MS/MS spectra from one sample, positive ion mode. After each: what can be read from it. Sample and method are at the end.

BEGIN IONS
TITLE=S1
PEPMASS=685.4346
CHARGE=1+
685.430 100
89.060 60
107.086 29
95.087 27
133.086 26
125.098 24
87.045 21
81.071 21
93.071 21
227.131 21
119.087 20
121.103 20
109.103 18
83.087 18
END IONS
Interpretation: Small ions: 107.086 C8H11+, 89.060 C4H9O2+. Commonly read as 89.060 (polyethylene glycol unit), though other structures fit. Observed at 5.2 min.

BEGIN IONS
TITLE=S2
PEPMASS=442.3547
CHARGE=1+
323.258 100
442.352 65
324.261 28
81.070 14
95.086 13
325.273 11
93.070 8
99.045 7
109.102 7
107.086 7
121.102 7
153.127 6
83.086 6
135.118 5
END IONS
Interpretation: Small ions: 121.102 C9H13+, 109.102 C8H13+, 107.086 C8H11+, 99.045 C5H7O2+, 95.086 C7H11+, 93.070 C7H9+, 83.086 C6H11+, 81.070 C6H9+. Observed at 4.9 min.

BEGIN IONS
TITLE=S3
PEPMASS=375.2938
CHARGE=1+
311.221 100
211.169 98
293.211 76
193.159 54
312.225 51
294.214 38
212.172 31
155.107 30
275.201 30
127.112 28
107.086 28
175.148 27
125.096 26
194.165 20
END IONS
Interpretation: Small ions: 107.086 C8H11+. Observed at 3.4 min.

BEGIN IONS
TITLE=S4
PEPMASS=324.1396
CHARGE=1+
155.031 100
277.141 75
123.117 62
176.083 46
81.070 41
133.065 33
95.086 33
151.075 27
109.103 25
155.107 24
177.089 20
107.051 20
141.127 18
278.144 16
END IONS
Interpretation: Best ion formula, uncertain: C14H23NNaO6+. Observed at 5.0 min.
Annotated peaks: 176.083 = C11H12O2+•; 155.107 = C9H15O2+; 155.031 = C5H8NaO4+; 151.075 = C9H11O2+; 141.127 = C9H17O+; 133.065 = C9H9O+; 123.117 = C9H15+; 95.086 = C7H11+; 81.070 = C6H9+

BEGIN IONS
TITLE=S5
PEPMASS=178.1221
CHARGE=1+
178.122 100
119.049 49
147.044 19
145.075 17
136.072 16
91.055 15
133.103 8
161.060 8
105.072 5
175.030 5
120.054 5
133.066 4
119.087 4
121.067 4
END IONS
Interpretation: Ion formula C11H16NO+; adduct and structure open. Observed at 2.9 min.

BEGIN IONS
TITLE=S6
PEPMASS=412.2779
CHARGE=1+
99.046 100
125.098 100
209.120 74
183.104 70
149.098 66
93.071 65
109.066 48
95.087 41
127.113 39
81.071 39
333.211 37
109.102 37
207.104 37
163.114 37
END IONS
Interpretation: Small ions: 109.066 C7H9O+, 93.071 C7H9+. Observed at 4.1 min.

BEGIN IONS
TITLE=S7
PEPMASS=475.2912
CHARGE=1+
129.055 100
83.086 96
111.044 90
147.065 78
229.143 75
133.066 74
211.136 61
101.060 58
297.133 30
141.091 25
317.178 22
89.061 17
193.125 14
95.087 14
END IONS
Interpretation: Small ions: 129.055 C6H9O3+, 111.044 C6H7O2+, 101.060 C5H9O2+, 83.086 C6H11+. Observed at 4.7 min.

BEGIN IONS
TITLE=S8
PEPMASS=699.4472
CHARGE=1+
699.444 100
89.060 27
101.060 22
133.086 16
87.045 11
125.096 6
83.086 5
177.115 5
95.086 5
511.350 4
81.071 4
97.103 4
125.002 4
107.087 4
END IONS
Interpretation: Small ions: 133.086 C6H13O3+, 125.096 C8H13O+, 101.060 C5H9O2+, 95.086 C7H11+, 89.060 C4H9O2+, 87.045 C4H7O2+, 83.086 C6H11+. Commonly read as 133.086 (polyethylene glycol unit), 89.060 (polyethylene glycol unit), though other structures fit. Observed at 5.2 min.

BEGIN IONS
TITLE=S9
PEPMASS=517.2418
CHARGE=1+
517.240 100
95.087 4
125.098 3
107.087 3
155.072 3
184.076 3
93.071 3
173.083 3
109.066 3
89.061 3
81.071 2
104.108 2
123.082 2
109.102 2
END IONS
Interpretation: Small ions: 81.071 C6H9+. Observed at 5.0 min.

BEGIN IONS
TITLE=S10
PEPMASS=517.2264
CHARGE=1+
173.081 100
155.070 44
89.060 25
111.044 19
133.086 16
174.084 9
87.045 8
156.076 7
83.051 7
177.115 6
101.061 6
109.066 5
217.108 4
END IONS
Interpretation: Best ion formula, uncertain: C24H37O12+. Observed at 3.8 min.
Annotated peaks: 173.081 = C8H13O4+; 155.070 = C8H11O3+; 133.086 = C6H13O3+; 111.044 = C6H7O2+; 109.066 = C7H9O+; 89.060 = C4H9O2+

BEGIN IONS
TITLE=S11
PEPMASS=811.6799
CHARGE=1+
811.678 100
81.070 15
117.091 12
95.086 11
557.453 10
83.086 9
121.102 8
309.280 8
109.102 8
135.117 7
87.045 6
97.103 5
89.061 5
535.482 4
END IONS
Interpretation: Best ion formula, uncertain: C52H91O6+. Observed at 7.6 min.
Annotated peaks: 811.678 = precursor; 309.280 = C20H37O2+; 135.117 = C10H15+; 121.102 = C9H13+; 117.091 = C6H13O2+; 109.102 = C8H13+; 95.086 = C7H11+; 83.086 = C6H11+; 81.070 = C6H9+

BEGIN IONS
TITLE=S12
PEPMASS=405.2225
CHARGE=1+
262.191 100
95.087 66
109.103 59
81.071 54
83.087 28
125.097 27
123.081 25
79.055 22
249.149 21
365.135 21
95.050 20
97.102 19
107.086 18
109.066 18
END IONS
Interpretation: Small ions: 125.097 C8H13O+, 107.086 C8H11+. Observed at 5.0 min.

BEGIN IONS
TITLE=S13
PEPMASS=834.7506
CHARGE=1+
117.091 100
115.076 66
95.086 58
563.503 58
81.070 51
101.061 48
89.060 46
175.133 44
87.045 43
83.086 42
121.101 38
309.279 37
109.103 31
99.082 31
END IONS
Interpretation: Ion formula C52H100NO6+; adduct and structure open. Likely class: Glycerolipids. This scan alone may not settle the call. Observed at 6.2 min.
Annotated peaks: 563.503 = C36H67O4+; 309.279 = C20H37O2+; 175.133 = C9H19O3+; 121.101 = C9H13+; 117.091 = C6H13O2+; 115.076 = C6H11O2+; 95.086 = C7H11+; 87.045 = C4H7O2+; 83.086 = C6H11+; 81.070 = C6H9+

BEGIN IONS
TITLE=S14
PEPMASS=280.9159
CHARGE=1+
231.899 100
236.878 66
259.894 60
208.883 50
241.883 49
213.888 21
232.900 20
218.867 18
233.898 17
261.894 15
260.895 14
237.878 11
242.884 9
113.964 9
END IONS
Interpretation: Reads as inorganic or metal-containing ion. Observed at 7.8 min.

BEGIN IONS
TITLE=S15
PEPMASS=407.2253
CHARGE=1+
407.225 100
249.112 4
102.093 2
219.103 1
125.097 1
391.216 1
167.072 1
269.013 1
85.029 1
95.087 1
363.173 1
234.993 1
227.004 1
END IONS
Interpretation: Ion formula C17H36NaO9+; adduct and structure open. Another ion of the same compound would help confirm this. Observed at 2.3 min.

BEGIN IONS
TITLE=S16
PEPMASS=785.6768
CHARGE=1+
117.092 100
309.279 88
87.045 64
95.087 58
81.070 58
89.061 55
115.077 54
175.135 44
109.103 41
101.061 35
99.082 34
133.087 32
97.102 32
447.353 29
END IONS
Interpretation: Small ions: 87.045 C4H7O2+, 81.070 C6H9+. Observed at 7.1 min.

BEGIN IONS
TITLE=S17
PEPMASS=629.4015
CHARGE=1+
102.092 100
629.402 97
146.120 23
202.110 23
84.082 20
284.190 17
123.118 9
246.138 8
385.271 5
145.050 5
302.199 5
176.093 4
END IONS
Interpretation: Best ion formula, uncertain: C32H57N2O10+. Observed at 2.1 min.
Annotated peaks: 629.402 = precursor; 385.271 = C20H37N2O5+; 202.110 = C12H14N2O+•; 145.050 = C6H9O4+; 102.092 = C5H12NO+
Chance of each structure for C32H56N2O10 [M+H]+: CC1(C)CC(OC(=O)CCC(=O)OCCOC(=O)CCC(=O)OC2CC(C)(C)N(CCO)C(C)(C)C2)CC(C)(C)N1CCO (in silico) (14%); not listed (86%)

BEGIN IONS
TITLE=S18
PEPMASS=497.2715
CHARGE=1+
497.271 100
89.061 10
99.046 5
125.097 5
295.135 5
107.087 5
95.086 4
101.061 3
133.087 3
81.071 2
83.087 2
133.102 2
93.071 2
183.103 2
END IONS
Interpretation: Ion formula C24H42NaO9+; adduct and structure open. Another ion of the same compound would help confirm this. Observed at 4.7 min.

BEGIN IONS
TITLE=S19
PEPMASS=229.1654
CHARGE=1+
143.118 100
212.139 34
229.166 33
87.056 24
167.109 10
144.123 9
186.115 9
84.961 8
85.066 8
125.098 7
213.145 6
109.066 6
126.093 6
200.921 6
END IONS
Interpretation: Best ion formula, uncertain: C10H21N4O2+. This spectrum alone may not be enough to confirm it. Observed at 1.5 min.
Annotated peaks: 229.166 = precursor; 212.139 = C10H18N3O2+ (loss of NH3); 143.118 = C7H15N2O+ (loss of C3H6N2O); 87.056 = C3H7N2O+
Chance of each structure for C10H20N4O2 [M+H]+: NCCCCCCNC(=O)N1CCNC1=O (in silico) (12%); O=C1NCCCCCCNC(=O)NCCN1 (in silico) (3%); not listed (85%)

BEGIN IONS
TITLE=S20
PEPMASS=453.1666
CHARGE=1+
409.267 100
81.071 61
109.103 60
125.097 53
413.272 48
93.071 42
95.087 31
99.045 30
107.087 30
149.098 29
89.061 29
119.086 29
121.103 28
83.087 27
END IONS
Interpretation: Small ions: 119.086 C9H11+, 93.071 C7H9+. Observed at 4.9 min.

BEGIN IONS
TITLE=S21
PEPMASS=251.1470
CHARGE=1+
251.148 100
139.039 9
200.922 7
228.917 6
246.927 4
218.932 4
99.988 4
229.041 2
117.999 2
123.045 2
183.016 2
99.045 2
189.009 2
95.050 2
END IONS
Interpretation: Best ion formula, uncertain: C10H20N4NaO2+. Another ion of the same compound would help confirm this. Observed at 1.4 min.

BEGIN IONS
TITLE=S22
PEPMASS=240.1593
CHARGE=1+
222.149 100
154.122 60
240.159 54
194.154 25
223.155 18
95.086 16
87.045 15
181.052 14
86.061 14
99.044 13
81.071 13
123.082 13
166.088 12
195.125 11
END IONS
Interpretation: Likely formula C13H21NO3 ([M+H]+, ion C13H22NO3+). Observed at 3.2 min.
Annotated peaks: 240.159 = precursor; 222.149 = C13H20NO2+ (loss of H2O); 194.154 = C12H20NO+ (loss of CH2O2); 154.122 = C9H16NO+ (loss of C4H6O2); 99.044 = C5H7O2+; 95.086 = C7H11+; 87.045 = C4H7O2+; 86.061 = C4H8NO+; 81.071 = C6H9+

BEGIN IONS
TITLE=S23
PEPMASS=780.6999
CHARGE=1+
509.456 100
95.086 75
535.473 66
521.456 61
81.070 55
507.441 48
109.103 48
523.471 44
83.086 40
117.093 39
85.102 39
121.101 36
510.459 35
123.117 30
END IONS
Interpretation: Best ion formula, uncertain: C48H92NO6+. Observed at 7.4 min.

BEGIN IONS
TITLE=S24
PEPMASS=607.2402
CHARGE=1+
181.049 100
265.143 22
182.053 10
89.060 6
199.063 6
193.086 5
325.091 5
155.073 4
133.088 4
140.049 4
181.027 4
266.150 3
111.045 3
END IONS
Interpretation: Best ion formula, uncertain: C30H39O13+. Another ion of the same compound would help confirm this. Observed at 3.0 min.
Annotated peaks: 325.091 = C15H17O8+; 265.143 = C15H21O4+; 193.086 = C11H13O3+; 181.049 = C9H9O4+; 89.060 = C4H9O2+

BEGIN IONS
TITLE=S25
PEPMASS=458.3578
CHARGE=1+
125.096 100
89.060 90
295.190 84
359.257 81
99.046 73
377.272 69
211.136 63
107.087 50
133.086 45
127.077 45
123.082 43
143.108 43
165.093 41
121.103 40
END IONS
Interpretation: Small ions: 125.096 C8H13O+, 89.060 C4H9O2+. Commonly read as 89.060 (polyethylene glycol unit), though other structures fit. Observed at 3.7 min.

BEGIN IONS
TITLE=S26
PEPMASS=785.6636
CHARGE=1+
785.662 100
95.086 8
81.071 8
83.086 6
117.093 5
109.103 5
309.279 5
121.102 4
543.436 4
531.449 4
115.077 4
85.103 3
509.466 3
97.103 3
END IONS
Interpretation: Best ion formula, uncertain: C48H90NaO6+. Observed at 7.7 min.

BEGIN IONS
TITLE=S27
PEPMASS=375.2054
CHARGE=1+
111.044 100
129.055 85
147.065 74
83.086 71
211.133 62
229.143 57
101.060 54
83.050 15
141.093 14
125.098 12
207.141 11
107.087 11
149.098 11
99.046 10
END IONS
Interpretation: Small ions: 129.055 C6H9O3+, 111.044 C6H7O2+, 101.060 C5H9O2+, 83.086 C6H11+. Observed at 4.0 min.

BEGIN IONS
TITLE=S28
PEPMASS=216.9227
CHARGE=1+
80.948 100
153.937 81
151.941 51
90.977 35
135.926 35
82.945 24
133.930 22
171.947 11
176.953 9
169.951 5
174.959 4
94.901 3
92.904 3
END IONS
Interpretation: Reads as inorganic or metal-containing ion. Observed at 7.8 min.

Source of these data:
Listed for the study as a whole: Homo sapiens, environmental samples
Mass spectrometer: Orbitrap (Q-Exactive)
Study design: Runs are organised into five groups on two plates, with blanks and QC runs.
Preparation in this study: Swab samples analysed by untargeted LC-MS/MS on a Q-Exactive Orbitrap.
Material: swab
